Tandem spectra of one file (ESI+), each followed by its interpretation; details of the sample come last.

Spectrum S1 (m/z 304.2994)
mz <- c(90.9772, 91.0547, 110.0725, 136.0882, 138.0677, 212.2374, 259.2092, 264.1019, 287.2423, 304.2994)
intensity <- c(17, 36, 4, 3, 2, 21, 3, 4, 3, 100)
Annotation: [M]+ of C21H38N: Benzododecinium, CCCCCCCCCCCC[N+](C)(C)Cc1ccccc1, or an isomer much like it. Likely class: Benzene and substituted derivatives. This scan alone may not settle the call. RT = 7.5 min.
Possible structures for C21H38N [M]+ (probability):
  Benzododecinium, CCCCCCCCCCCC[N+](C)(C)Cc1ccccc1 (0.90)
  not listed (0.10)

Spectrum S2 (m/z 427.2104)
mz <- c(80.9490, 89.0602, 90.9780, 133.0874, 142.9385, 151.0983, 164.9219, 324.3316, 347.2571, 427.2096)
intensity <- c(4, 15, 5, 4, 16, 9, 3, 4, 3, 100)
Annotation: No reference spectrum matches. No formula scored well. By mass alone: 151.0983 C7H11N4+, 89.0602 C4H9O2+. Often a marker: 89.0602 (polyethylene glycol unit); isomers are possible. RT = 7.8 min

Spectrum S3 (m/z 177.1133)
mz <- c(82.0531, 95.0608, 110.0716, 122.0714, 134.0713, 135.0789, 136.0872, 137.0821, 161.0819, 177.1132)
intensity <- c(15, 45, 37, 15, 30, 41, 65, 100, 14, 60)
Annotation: Composition C9H13N4+; not identified further. This scan alone may not settle the call. RT = 6.9 min

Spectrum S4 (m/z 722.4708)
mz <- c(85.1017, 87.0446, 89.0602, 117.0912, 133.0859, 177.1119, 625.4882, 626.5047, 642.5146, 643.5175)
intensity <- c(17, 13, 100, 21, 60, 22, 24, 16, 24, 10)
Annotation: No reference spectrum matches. No formula scored well. Mass differences fit SO3 to 642.5146. By mass alone: 133.0859 C6H13O3+, 117.0912 C6H13O2+, 89.0602 C4H9O2+, 87.0446 C4H7O2+, 85.1017 C6H13+. Often a marker: 133.0859 (polyethylene glycol unit), 89.0602 (polyethylene glycol unit); isomers are possible. RT = 6.3 min

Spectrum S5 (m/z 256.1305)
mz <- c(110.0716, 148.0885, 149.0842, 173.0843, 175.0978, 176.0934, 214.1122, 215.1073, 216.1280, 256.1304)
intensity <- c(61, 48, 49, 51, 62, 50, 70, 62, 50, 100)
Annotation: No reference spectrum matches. No formula scored well. By mass alone: 110.0716 C5H8N3+. Often a marker: 110.0716 (histidine immonium); isomers are possible. RT = 7.5 min

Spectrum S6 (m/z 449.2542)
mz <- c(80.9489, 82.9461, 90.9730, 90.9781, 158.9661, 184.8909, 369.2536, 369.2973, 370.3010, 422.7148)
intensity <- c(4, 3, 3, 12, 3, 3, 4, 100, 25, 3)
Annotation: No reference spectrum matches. Candidate ion formulas, none certain: C20H44NaO5P2+, score 0.20. Mass differences fit SO3 to 369.2973. RT = 7.8 min

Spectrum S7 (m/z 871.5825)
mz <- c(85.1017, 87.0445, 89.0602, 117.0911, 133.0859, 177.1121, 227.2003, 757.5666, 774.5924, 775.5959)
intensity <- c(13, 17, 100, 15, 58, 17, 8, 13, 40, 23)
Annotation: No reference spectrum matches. No formula scored well. By mass alone: 133.0859 C6H13O3+, 117.0911 C6H13O2+, 89.0602 C4H9O2+, 87.0445 C4H7O2+, 85.1017 C6H13+. Often a marker: 133.0859 (polyethylene glycol unit), 89.0602 (polyethylene glycol unit); isomers are possible. RT = 6.3 min

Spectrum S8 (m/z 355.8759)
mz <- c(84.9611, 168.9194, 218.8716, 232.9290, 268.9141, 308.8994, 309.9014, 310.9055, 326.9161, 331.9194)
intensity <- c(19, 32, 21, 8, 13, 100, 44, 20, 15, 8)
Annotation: Reads as inorganic or metal-containing ion. RT = 7.9 min

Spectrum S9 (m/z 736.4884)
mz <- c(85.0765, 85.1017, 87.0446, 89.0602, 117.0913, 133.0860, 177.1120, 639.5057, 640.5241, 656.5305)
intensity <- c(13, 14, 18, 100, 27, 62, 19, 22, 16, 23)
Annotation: Peaks explained: 133.0860 C6H13O3+, 89.0602 C4H9O2+. [M+NH4]+ of C34H70O13S; a weak lead is CCCCCCCCCCCCCCCCOCCOCCOCCOCCOCCOCCOCCOCCOCCOS(=O)(=O)O or something close to it. RT = 6.6 min.
Possible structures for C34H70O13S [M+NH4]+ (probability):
  CCCCCCCCCCCCCCCCOCCOCCOCCOCCOCCOCCOCCOCCOCCOS(=O)(=O)O (0.55)
  not listed (0.45)

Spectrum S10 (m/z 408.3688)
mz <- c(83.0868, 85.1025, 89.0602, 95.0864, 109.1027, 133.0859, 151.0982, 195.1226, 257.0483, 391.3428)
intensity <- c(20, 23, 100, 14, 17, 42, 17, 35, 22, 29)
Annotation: [M+NH4]+ of C22H46O5; a weak lead is 2-[2-[2-(2-tetradecoxyethoxy)ethoxy]ethoxy]ethanol, CCCCCCCCCCCCCCOCCOCCOCCOCCO or something close to it. Likely class: Organooxygen compounds. RT = 6.5 min.
Possible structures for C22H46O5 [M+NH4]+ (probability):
  2-[2-[2-(2-tetradecoxyethoxy)ethoxy]ethoxy]ethanol, CCCCCCCCCCCCCCOCCOCCOCCOCCO (0.66)
  not listed (0.34)

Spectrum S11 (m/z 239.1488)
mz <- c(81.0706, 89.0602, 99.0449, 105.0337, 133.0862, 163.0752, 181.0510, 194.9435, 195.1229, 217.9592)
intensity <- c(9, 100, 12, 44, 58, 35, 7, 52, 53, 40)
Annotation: Peaks explained: 133.0862 C6H13O3+, 89.0602 C4H9O2+. [M+H]+ of C10H22O6; best candidate, uncertain: pentaethylene glycol, OCCOCCOCCOCCOCCO. Likely class: Organooxygen compounds. RT = 8.6 min.
Possible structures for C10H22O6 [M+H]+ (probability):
  pentaethylene glycol, OCCOCCOCCOCCOCCO (0.64)
  not listed (0.36)

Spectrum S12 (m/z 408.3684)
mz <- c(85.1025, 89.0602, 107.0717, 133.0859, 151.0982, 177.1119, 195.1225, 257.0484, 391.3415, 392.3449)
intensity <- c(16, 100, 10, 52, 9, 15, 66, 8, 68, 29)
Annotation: [M+NH4]+ of C22H46O5; a weak lead is 2-[2-[2-(2-tetradecoxyethoxy)ethoxy]ethoxy]ethanol, CCCCCCCCCCCCCCOCCOCCOCCOCCO or something close to it. Likely class: Organooxygen compounds. RT = 7.7 min.
Possible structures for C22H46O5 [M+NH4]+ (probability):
  2-[2-[2-(2-tetradecoxyethoxy)ethoxy]ethoxy]ethanol, CCCCCCCCCCCCCCOCCOCCOCCOCCO (0.68)
  not listed (0.32)

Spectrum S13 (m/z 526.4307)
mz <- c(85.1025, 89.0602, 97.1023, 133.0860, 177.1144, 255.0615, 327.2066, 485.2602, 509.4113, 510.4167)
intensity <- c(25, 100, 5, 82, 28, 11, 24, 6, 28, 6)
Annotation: Best ion formula, uncertain: C27H60NO8+. The call may need more than this one scan. RT = 7.6 min

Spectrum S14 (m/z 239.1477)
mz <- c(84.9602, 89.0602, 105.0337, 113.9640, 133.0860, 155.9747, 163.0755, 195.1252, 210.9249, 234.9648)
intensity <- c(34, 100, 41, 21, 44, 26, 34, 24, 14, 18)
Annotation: Best ion formula, uncertain: C10H23O6+. This scan alone may not settle the call. RT = 7.9 min

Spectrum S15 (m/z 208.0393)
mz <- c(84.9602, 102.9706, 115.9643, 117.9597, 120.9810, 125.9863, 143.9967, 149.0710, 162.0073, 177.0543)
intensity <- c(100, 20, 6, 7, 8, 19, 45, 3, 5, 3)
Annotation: Likely calcium adduct ion: CaC7H10N3O2+. RT = 7.9 min

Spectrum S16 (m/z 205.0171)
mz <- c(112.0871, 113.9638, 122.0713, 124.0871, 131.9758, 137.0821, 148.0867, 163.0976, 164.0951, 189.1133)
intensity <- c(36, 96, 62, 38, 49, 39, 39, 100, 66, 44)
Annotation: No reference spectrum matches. No formula scored well. RT = 7.0 min

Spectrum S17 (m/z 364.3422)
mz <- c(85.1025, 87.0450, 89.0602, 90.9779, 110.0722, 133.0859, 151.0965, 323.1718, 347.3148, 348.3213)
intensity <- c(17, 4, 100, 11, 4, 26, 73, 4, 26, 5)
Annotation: [M+NH4]+ of C20H42O4; a weak lead is 2-[2-(2-tetradecoxyethoxy)ethoxy]ethanol, CCCCCCCCCCCCCCOCCOCCOCCO or something close to it. Likely class: Organooxygen compounds. RT = 7.6 min.
Possible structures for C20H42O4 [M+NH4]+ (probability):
  2-[2-(2-tetradecoxyethoxy)ethoxy]ethanol, CCCCCCCCCCCCCCOCCOCCOCCO (0.59)
  not listed (0.41)

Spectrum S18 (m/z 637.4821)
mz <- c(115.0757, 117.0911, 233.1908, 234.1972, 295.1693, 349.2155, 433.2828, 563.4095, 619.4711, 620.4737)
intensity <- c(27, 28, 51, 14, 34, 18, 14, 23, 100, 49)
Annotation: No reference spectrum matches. No formula scored well. By mass alone: 117.0911 C6H13O2+, 115.0757 C6H11O2+. RT = 7.1 min

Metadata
Source given for the study: Bike
Mass spectrometer: Q Exactive
Preparation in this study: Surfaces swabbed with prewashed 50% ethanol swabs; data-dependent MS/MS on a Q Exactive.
Study design: The design has no defined comparison groups, and sample sites are only known from plate positions.
Sample: material: swab of bike, helmet or lock surface; setting: bike and helmet surfaces; extract: 50% ethanol swab
Dataset: Wide MS Course Human Habitat Group 1
